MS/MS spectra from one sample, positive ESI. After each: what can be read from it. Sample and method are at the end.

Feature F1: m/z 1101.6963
339.244:8 391.269:4 485.235:17 486.201:10 504.214:5 536.272:5 607.256:11 647.290:27 665.218:100[C31H33N6O11+] 891.383:6 892.359:6 970.403:4 1043.474:15 1083.557:23
[M+H]+ of C60H92N8O11; a weak lead is Aureobasidin A, CCC(C)C1NC(=O)C2CCCN2C(=O)C(Cc2ccccc2)N(C)C(=O)C(Cc2ccccc2)NC(=O)C(C(C)C)N(C)C(=O)C(C(C)CC)OC(=O)C(C(C)(C)O)N(C)C(=O)C(CC(C)C)NC(=O)C(C(C)C)N(C)C1=O or something close to it. Retention 37.8 min. Collision energy 35.
Structure candidates for C60H92N8O11 [M+H]+, most likely first: 0.62 Aureobasidin A, CCC(C)C1NC(=O)C2CCCN2C(=O)C(Cc2ccccc2)N(C)C(=O)C(Cc2ccccc2)NC(=O)C(C(C)C)N(C)C(=O)C(C(C)CC)OC(=O)C(C(C)(C)O)N(C)C(=O)C(CC(C)C)NC(=O)C(C(C)C)N(C)C1=O; 0.38 other

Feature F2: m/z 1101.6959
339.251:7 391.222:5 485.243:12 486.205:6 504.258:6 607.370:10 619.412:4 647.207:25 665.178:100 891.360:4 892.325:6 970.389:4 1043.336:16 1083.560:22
Tentative composition C60H93N8O11+. Some main peaks are unassigned, so the spectrum may be mixed. Retention 19.2 min. Collision energy 35.

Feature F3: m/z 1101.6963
339.224:5 485.226:16 486.235:9 504.186:5 514.288:4 536.237:4 607.322:9 632.106:4 647.351:27 665.234:100[C30H33N8O10+] 891.314:3 892.266:5 1043.249:11 1083.540:26
[M+H]+ of C60H92N8O11; a weak lead is Aureobasidin A, CCC(C)C1NC(=O)C2CCCN2C(=O)C(Cc2ccccc2)N(C)C(=O)C(Cc2ccccc2)NC(=O)C(C(C)C)N(C)C(=O)C(C(C)CC)OC(=O)C(C(C)(C)O)N(C)C(=O)C(CC(C)C)NC(=O)C(C(C)C)N(C)C1=O or something close to it. Retention 24.9 min. Collision energy 35.
Structure candidates for C60H92N8O11 [M+H]+, most likely first: 0.56 Aureobasidin A, CCC(C)C1NC(=O)C2CCCN2C(=O)C(Cc2ccccc2)N(C)C(=O)C(Cc2ccccc2)NC(=O)C(C(C)C)N(C)C(=O)C(C(C)CC)OC(=O)C(C(C)(C)O)N(C)C(=O)C(CC(C)C)NC(=O)C(C(C)C)N(C)C1=O; 0.44 other

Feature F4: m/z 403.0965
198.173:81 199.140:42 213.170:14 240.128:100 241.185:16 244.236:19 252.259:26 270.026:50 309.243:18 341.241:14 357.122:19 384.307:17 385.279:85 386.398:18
Reads as multiply charged ion. This ion alone may not settle the call. Retention 12.0 min. Collision energy 35.

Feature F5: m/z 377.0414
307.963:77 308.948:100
Reads as inorganic or metal-containing ion. A better scan would help confirm this. Retention 10.5 min. Collision energy 35.

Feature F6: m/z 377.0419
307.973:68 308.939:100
Reads as inorganic or metal-containing ion. A better scan would help confirm this. Retention 30.7 min. Collision energy 35.

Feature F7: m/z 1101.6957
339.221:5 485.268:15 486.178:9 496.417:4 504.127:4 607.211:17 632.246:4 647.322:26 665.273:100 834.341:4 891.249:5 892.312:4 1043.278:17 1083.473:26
[M+H]+ of C60H92N8O11; a weak lead is Aureobasidin A, CCC(C)C1NC(=O)C2CCCN2C(=O)C(Cc2ccccc2)N(C)C(=O)C(Cc2ccccc2)NC(=O)C(C(C)C)N(C)C(=O)C(C(C)CC)OC(=O)C(C(C)(C)O)N(C)C(=O)C(CC(C)C)NC(=O)C(C(C)C)N(C)C1=O or something close to it. Retention 46.6 min. Collision energy 35.

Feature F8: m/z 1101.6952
339.265:7 391.097:5 485.304:13 486.215:12 504.235:5 607.303:9 637.280:4 647.195:24[C32H31N4O11+] 665.218:100[C31H33N6O11+] 891.517:6 892.452:7 970.414:5 1043.442:23 1083.526:28
[M+H]+ of C60H92N8O11; a weak lead is Aureobasidin A, CCC(C)C1NC(=O)C2CCCN2C(=O)C(Cc2ccccc2)N(C)C(=O)C(Cc2ccccc2)NC(=O)C(C(C)C)N(C)C(=O)C(C(C)CC)OC(=O)C(C(C)(C)O)N(C)C(=O)C(CC(C)C)NC(=O)C(C(C)C)N(C)C1=O or something close to it. Retention 17.6 min. Collision energy 35.

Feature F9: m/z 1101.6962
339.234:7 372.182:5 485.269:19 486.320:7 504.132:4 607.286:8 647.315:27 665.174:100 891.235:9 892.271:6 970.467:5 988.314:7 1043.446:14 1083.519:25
Tentative composition C60H93N8O11+. Some main peaks are unassigned, so the spectrum may be mixed. Retention 53.6 min. Collision energy 35.

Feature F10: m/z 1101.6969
339.071:4 485.291:22 486.238:13 504.280:5 607.478:6 632.422:5 647.198:23[C32H31N4O11+] 665.274:100 834.340:4 891.233:6 892.323:8 970.594:4 1043.367:19 1083.514:24
[M+H]+ of C60H92N8O11; a weak lead is Aureobasidin A, CCC(C)C1NC(=O)C2CCCN2C(=O)C(Cc2ccccc2)N(C)C(=O)C(Cc2ccccc2)NC(=O)C(C(C)C)N(C)C(=O)C(C(C)CC)OC(=O)C(C(C)(C)O)N(C)C(=O)C(CC(C)C)NC(=O)C(C(C)C)N(C)C1=O or something close to it. Retention 14.1 min. Collision energy 35.
Structure candidates for C60H92N8O11 [M+H]+, most likely first: 0.56 Aureobasidin A, CCC(C)C1NC(=O)C2CCCN2C(=O)C(Cc2ccccc2)N(C)C(=O)C(Cc2ccccc2)NC(=O)C(C(C)C)N(C)C(=O)C(C(C)CC)OC(=O)C(C(C)(C)O)N(C)C(=O)C(CC(C)C)NC(=O)C(C(C)C)N(C)C1=O; 0.44 other

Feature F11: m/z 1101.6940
339.094:6 391.303:4 485.177:14 486.234:6 504.189:4 607.141:9[C27H23N6O11+] 647.294:24 665.232:100[C30H33N8O10+] 891.409:8 892.449:5 970.396:5 988.487:4 1043.382:14 1083.550:21
[M+H]+ of C60H92N8O11; a weak lead is Aureobasidin A, CCC(C)C1NC(=O)C2CCCN2C(=O)C(Cc2ccccc2)N(C)C(=O)C(Cc2ccccc2)NC(=O)C(C(C)C)N(C)C(=O)C(C(C)CC)OC(=O)C(C(C)(C)O)N(C)C(=O)C(CC(C)C)NC(=O)C(C(C)C)N(C)C1=O or something close to it. Retention 17.2 min. Collision energy 35.
Structure candidates for C60H92N8O11 [M+H]+, most likely first: 0.56 Aureobasidin A, CCC(C)C1NC(=O)C2CCCN2C(=O)C(Cc2ccccc2)N(C)C(=O)C(Cc2ccccc2)NC(=O)C(C(C)C)N(C)C(=O)C(C(C)CC)OC(=O)C(C(C)(C)O)N(C)C(=O)C(CC(C)C)NC(=O)C(C(C)C)N(C)C1=O; 0.44 other

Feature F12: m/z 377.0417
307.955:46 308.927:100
Reads as metal adduct ion. Retention 26.8 min. Collision energy 35.

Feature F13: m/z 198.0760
152.104:43 181.049:100[C9H9O4+]
Tentative composition C9H12NO4+. The spectrum may be mixed. Retention 12.1 min. Collision energy 35.

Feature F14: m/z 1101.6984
339.171:7 485.304:15 486.315:11 504.271:7 607.326:11 632.257:5 647.259:25 665.222:100[C31H33N6O11+] 834.329:4 891.458:4[C45H63N8O11+] 892.345:7 970.290:4 1043.334:24 1083.445:26
[M+H]+ of C60H92N8O11; a weak lead is Aureobasidin A, CCC(C)C1NC(=O)C2CCCN2C(=O)C(Cc2ccccc2)N(C)C(=O)C(Cc2ccccc2)NC(=O)C(C(C)C)N(C)C(=O)C(C(C)CC)OC(=O)C(C(C)(C)O)N(C)C(=O)C(CC(C)C)NC(=O)C(C(C)C)N(C)C1=O or something close to it. Retention 1.6 min. Collision energy 35.
Structure candidates for C60H92N8O11 [M+H]+, most likely first: 0.56 Aureobasidin A, CCC(C)C1NC(=O)C2CCCN2C(=O)C(Cc2ccccc2)N(C)C(=O)C(Cc2ccccc2)NC(=O)C(C(C)C)N(C)C(=O)C(C(C)CC)OC(=O)C(C(C)(C)O)N(C)C(=O)C(CC(C)C)NC(=O)C(C(C)C)N(C)C1=O; 0.44 other

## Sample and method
Organism listed for the study: Spinacia oleracea
Mass spectrometer: LTQ-FT (Thermo Fisher Scientific)
This injection: tissue: leaf; cultivar: Wasesaradaakari; treatment: no film; organism: Spinacia oleracea
